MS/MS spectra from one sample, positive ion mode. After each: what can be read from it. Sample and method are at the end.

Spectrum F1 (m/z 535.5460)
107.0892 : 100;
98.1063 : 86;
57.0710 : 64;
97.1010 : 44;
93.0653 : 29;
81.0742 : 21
Best ion formula, uncertain: C36H71O2+. Much of the strong signal is not assigned to this ion. Retention 39.7 min.

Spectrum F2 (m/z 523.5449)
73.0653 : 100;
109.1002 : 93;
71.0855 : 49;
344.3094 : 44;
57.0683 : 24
Tentative formulas, best first: C35H71O2+ (score 0.84, explains 83%). Top candidate: [M+H]+ of C35H70O2. If C35H71O2+: main product ions: 109.1002 C8H13+, 73.0653 C4H9O+, 71.0855 C5H11+, 57.0683 C4H9+. Retention 37.8 min.

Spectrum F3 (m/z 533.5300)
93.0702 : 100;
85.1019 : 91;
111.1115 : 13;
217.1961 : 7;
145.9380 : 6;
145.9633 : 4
Best ion formula, uncertain: C36H69O2+. Estimated probability 0.66. Retention 38.1 min.
Assigned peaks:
217.1961 C16H25+
93.0702 C7H9+
85.1019 C6H13+

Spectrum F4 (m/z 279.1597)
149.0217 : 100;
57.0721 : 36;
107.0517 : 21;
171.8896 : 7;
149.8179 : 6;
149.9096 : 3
Tentatively Dibutyl phthalate, CCCCOC(=O)c1ccccc1C(=O)OCCCC or a related isomer (C16H22O4, [M+H]+). Class: Benzene and substituted derivatives. Estimated probability 0.52. Retention 38.2 min.
Ranked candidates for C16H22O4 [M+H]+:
Dibutyl phthalate, CCCCOC(=O)c1ccccc1C(=O)OCCCC, p=0.52
Diisobutyl phthalate, CC(C)COC(=O)c1ccccc1C(=O)OCC(C)C, p=0.08
something else, p=0.40
Assigned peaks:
149.0217 C8H5O3+ (C8H18O lost)

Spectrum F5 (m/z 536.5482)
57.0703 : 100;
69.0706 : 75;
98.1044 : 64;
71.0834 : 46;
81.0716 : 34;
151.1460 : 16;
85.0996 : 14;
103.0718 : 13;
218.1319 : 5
Fragments with one fitting formula: 85.0996 C6H13+, 81.0716 C6H9+, 69.0706 C5H9+, 57.0703 C4H9+. Retention 37.5 min.

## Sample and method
Organism or sample type: Streptomyces sp.
Mass spectrometer: 6530A Q-TOF LC/MS
Strain: CC228A
Latitude and longitude as deposited: 26.59 N, 102.03 W
Project: Mexican Actinobacterial Isolates
